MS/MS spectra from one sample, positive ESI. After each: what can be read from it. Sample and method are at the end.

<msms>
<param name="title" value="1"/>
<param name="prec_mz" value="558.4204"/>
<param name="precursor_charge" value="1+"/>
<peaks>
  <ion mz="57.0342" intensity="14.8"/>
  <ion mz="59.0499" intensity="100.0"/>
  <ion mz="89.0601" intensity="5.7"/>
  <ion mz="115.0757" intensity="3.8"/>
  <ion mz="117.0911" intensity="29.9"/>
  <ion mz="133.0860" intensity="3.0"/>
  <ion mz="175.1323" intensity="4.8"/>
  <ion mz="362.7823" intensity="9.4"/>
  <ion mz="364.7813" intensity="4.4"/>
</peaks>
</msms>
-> Tentatively PPG (9), CC(O)COC(C)COC(C)COC(C)COC(C)COC(C)COC(C)COC(C)COC(C)CO (C27H56O10, [M+NH4]+). Class: Organooxygen compounds. Eluted at 50.0 min.
Annotated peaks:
  117.0911 C6H13O2+
  89.0601 C4H9O2+
  59.0499 C3H7O+
  57.0342 C3H5O+
Ranked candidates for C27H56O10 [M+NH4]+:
  PPG (9), CC(O)COC(C)COC(C)COC(C)COC(C)COC(C)COC(C)COC(C)COC(C)CO: 57%
  none of these: 43%

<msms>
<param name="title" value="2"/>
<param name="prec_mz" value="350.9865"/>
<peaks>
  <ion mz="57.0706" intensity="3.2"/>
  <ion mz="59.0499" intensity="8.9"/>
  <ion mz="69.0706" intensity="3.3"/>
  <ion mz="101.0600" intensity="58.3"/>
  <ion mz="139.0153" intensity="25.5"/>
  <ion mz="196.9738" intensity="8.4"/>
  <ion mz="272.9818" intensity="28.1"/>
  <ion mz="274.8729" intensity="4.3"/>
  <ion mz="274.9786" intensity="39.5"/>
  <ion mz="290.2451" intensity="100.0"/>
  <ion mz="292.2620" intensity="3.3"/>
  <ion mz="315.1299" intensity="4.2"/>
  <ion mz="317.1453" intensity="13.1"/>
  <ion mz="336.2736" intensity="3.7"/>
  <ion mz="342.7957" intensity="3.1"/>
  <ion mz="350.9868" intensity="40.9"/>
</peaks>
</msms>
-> Best ion formula, uncertain: C9H18Cl3NaO4P+. The selected precursor is its M+2 isotope peak. Eluted at 50.0 min.

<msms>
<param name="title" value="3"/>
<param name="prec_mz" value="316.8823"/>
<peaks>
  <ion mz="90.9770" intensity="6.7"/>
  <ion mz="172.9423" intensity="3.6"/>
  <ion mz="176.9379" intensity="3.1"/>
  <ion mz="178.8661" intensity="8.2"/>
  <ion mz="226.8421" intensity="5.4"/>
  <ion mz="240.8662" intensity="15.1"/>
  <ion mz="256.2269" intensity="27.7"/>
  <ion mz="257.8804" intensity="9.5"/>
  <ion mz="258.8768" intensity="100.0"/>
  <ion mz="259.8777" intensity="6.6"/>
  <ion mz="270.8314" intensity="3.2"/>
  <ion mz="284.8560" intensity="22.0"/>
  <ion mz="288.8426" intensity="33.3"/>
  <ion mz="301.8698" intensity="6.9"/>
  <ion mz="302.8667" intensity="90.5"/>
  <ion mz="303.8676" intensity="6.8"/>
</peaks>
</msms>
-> Reads as inorganic or metal-containing ion. Eluted at 50.1 min.

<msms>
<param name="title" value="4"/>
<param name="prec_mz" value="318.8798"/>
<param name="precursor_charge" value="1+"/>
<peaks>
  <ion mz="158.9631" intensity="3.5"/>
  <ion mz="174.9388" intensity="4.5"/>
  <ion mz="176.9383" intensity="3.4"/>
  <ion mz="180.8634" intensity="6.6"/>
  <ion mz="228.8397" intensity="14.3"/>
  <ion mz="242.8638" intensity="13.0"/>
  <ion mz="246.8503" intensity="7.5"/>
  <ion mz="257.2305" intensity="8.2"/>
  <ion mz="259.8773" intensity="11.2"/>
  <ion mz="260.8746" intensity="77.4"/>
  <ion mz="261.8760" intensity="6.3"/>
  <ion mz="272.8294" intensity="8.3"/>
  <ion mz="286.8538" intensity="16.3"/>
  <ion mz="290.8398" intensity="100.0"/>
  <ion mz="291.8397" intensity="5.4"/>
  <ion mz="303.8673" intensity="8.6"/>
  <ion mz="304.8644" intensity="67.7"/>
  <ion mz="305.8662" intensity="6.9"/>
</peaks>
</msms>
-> Reads as inorganic or metal-containing ion. Eluted at 50.5 min.

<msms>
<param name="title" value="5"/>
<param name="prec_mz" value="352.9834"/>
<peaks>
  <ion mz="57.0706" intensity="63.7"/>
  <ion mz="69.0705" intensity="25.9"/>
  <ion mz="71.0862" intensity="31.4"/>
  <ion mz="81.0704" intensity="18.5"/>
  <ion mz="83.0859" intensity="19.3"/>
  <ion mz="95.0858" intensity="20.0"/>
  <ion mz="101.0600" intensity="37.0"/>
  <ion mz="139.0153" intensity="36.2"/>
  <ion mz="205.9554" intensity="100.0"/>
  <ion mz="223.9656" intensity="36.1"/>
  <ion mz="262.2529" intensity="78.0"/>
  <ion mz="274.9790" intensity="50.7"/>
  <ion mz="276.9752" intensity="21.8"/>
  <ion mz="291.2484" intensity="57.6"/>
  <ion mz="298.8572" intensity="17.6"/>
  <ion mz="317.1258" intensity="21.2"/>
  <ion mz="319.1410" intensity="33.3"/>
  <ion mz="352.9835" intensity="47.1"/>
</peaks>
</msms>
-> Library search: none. No confident formula. Fragments with one fitting formula: 101.0600 C5H9O2+, 95.0858 C7H11+, 83.0859 C6H11+, 81.0704 C6H9+, 71.0862 C5H11+, 69.0705 C5H9+. Eluted at 50.5 min.

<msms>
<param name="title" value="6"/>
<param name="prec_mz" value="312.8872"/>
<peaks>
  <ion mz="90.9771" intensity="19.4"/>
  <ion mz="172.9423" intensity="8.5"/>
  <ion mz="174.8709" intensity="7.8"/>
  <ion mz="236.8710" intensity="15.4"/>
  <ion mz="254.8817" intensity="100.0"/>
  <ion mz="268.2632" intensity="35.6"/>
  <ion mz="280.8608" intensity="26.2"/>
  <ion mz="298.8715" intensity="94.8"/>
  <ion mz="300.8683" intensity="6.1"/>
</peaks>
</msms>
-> Reads as inorganic or metal-containing ion. Eluted at 50.6 min.

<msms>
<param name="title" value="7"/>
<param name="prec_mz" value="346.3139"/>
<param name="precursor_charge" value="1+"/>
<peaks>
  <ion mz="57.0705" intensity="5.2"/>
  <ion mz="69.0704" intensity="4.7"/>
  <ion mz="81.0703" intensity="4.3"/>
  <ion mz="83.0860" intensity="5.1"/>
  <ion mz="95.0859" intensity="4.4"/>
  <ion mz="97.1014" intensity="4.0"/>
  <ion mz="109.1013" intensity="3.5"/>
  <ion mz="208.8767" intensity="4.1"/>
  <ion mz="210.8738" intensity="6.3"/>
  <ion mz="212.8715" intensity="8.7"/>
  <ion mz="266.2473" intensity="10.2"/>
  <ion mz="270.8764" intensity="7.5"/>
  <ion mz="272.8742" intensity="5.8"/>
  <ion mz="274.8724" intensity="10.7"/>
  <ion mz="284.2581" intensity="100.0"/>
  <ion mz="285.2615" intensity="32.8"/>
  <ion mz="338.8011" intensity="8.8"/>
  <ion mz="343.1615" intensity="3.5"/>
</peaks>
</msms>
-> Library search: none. No confident formula. Fragments with one fitting formula: 83.0860 C6H11+, 57.0705 C4H9+. Eluted at 50.8 min.

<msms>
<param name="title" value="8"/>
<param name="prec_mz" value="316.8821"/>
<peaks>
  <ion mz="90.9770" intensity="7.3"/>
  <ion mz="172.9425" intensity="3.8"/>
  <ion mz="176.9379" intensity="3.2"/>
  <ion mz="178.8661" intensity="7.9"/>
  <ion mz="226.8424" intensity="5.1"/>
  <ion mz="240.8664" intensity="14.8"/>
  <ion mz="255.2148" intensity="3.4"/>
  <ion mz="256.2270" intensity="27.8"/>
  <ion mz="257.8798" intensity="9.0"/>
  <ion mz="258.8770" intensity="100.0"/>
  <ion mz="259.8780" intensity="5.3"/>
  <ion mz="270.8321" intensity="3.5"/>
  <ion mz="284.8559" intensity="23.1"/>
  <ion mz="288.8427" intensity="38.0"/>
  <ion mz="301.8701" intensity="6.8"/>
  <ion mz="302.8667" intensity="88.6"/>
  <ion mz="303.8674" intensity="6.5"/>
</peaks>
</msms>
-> Reads as inorganic or metal-containing ion. Eluted at 50.9 min.

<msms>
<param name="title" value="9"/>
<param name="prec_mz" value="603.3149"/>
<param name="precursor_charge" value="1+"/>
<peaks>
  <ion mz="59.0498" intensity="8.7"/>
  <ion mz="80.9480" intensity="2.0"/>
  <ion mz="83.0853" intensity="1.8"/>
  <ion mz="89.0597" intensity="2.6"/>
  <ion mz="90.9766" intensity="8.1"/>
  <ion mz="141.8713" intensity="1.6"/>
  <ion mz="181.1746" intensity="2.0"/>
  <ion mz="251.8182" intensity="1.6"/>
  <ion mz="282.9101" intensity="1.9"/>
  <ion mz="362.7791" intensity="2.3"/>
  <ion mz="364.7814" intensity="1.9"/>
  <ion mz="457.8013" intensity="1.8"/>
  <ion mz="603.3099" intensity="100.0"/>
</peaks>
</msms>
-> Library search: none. No confident formula. Fragments with one fitting formula: 89.0597 C4H9O2+, 83.0853 C6H11+, 59.0498 C3H7O+. Often a marker: 89.0597 (polyethylene glycol unit); isomers are possible. Eluted at 51.2 min.

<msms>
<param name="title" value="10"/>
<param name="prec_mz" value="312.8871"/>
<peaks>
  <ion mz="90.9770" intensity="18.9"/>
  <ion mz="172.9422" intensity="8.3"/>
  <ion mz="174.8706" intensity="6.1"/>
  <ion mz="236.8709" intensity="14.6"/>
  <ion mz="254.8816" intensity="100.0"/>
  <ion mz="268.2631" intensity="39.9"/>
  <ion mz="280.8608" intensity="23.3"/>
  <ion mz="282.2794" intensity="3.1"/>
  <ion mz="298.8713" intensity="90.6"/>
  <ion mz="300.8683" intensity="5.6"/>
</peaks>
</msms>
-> Reads as inorganic or metal-containing ion. Eluted at 51.3 min.

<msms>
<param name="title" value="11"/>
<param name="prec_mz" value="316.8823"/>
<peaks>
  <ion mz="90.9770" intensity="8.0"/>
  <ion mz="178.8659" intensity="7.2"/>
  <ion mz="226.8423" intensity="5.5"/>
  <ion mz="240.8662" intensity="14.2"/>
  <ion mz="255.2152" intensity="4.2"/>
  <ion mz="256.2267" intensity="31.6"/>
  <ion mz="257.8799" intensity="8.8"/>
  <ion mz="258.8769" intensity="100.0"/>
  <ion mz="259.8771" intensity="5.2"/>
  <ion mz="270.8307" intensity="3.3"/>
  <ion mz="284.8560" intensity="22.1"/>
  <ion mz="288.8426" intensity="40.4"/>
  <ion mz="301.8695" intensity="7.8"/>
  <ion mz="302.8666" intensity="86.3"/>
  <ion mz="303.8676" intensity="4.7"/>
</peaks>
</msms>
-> Reads as inorganic or metal-containing ion. Eluted at 51.4 min.

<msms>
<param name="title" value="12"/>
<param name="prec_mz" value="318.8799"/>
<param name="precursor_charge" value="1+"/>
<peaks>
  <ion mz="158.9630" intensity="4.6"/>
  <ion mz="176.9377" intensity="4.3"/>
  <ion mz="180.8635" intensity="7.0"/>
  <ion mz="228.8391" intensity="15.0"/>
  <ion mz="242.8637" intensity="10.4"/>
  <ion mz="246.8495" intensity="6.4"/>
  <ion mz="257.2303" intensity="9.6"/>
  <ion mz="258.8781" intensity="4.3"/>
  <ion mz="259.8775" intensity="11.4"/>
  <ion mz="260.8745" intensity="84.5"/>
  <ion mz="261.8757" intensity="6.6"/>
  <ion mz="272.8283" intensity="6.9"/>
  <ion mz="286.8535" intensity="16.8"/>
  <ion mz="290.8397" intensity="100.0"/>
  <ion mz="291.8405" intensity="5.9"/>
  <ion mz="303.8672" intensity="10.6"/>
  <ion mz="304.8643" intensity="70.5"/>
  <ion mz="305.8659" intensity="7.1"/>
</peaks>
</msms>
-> Reads as inorganic or metal-containing ion. Eluted at 51.4 min.

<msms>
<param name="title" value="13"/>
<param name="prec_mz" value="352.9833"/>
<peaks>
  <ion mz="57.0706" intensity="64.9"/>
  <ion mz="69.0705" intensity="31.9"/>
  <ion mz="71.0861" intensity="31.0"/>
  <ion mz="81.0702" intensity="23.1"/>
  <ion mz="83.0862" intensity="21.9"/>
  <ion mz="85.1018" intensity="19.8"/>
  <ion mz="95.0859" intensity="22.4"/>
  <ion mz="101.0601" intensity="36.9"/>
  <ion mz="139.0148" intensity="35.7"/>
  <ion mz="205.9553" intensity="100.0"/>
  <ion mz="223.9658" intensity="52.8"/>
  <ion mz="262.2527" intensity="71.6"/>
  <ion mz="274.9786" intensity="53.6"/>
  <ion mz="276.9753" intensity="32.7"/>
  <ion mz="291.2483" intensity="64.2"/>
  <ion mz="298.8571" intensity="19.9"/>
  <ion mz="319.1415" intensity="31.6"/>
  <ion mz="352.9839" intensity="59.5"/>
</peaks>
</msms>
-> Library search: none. No confident formula. Fragments with one fitting formula: 101.0601 C5H9O2+, 95.0859 C7H11+, 85.1018 C6H13+, 83.0862 C6H11+, 81.0702 C6H9+, 71.0861 C5H11+, 69.0705 C5H9+. Eluted at 52.3 min.

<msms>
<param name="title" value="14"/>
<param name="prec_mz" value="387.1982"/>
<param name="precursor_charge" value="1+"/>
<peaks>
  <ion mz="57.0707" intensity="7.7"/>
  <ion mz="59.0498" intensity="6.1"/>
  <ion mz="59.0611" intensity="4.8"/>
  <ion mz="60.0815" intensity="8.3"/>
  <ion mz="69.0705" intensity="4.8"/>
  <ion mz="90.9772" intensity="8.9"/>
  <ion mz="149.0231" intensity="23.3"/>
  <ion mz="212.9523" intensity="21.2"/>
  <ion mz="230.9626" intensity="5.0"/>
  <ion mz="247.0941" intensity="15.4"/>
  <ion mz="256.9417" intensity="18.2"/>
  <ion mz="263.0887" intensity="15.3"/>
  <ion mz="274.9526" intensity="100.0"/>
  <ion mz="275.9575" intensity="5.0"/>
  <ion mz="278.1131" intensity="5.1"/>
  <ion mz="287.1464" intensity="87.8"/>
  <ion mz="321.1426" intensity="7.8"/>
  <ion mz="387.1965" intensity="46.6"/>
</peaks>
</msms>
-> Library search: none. No confident formula. Fragments with one fitting formula: 60.0815 C3H10N+, 59.0498 C3H7O+. Eluted at 52.4 min.

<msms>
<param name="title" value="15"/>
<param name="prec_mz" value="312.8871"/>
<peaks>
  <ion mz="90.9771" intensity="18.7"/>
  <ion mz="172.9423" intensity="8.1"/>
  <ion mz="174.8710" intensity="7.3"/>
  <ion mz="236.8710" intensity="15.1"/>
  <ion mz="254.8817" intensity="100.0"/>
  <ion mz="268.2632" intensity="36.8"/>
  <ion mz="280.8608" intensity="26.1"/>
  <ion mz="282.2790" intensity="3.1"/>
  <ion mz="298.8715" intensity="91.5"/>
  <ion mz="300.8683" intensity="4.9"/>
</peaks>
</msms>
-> Reads as inorganic or metal-containing ion. Eluted at 52.5 min.

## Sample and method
Source: Bathymodiolus gladius
Instrument: Q Exactive
Preparation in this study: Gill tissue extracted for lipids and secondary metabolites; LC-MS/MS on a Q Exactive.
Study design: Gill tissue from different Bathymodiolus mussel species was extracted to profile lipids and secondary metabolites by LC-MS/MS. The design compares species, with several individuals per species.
Run details: material: gill tissue
Study: Bathymodiolus comp
